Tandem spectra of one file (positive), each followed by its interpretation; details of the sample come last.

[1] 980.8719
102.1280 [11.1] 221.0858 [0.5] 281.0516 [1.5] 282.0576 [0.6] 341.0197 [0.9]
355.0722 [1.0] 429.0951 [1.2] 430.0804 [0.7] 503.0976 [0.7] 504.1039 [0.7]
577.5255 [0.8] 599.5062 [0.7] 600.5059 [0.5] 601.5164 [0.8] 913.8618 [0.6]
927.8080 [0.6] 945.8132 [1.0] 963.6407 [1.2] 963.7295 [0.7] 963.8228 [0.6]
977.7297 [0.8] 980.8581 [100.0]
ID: Ion formula probably C63H114NO6+. A better scan would help confirm this. (p = 0.71). RT = 10.1 min.
Peaks:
980.8581 = C63H114NO6+ precursor
601.5164 = C39H69O4+
599.5062 = C39H67O4+

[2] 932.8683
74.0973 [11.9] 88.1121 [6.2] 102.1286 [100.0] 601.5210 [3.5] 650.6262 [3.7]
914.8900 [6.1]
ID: Ion formula probably C59H114NO6+. (p = 0.80). RT = 10.4 min

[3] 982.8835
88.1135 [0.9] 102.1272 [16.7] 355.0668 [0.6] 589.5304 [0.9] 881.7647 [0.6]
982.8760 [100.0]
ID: Ion formula probably C63H116NO6+. A better scan would help confirm this. (p = 0.72). RT = 10.3 min

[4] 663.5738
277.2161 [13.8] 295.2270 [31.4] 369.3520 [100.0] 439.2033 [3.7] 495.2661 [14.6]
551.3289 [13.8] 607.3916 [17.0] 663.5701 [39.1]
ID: C45H75O3+; most likely C45H74O3 as [M+H]+. No structure assigned. (p = 0.97). RT = 9.4 min.
Peaks:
663.5701 = C45H75O3+ precursor
369.3520 = C27H45+
295.2270 = C18H31O3+
277.2161 = C18H29O2+
Chance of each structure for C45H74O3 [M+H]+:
14% CCCCCc1oc(CCCCCCC(=O)OC2CCC3(C)C(=CCC4C3CCC3(C)C(C(C)CCCC(C)C)CCC43)C2)c(C)c1C
86% something else

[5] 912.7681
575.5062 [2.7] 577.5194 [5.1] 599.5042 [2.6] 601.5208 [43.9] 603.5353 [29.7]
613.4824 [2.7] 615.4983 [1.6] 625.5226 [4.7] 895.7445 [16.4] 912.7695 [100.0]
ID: Ion formula probably C57H102NO7+. RT = 9.8 min.
Peaks:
912.7695 = C57H102NO7+ precursor
625.5226 = C41H69O4+
613.4824 = C39H65O5+
603.5353 = C39H71O4+
601.5208 = C39H69O4+
599.5042 = C39H67O4+
577.5194 = C37H69O4+

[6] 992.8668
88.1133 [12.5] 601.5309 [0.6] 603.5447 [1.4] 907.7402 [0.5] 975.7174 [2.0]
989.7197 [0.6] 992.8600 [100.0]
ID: Ion formula probably C64H114NO6+. A better scan would help confirm this. RT = 10.2 min

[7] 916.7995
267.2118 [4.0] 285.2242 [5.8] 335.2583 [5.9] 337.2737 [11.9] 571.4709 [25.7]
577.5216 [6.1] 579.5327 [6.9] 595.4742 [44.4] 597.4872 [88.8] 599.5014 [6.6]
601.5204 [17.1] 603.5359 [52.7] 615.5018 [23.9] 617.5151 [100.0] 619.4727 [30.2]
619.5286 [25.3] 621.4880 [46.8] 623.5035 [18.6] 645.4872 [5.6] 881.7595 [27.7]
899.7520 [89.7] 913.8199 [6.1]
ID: C57H106NO7+; most likely C57H102O7 as [M+NH4]+. No structure assigned. RT = 9.6 min

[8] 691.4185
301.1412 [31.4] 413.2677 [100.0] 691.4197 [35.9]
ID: Ion formula probably C40H60NaO8+. (p = 0.84). RT = 9.2 min.
Peaks:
691.4197 = C40H60NaO8+ precursor
301.1412 = C16H22NaO4+

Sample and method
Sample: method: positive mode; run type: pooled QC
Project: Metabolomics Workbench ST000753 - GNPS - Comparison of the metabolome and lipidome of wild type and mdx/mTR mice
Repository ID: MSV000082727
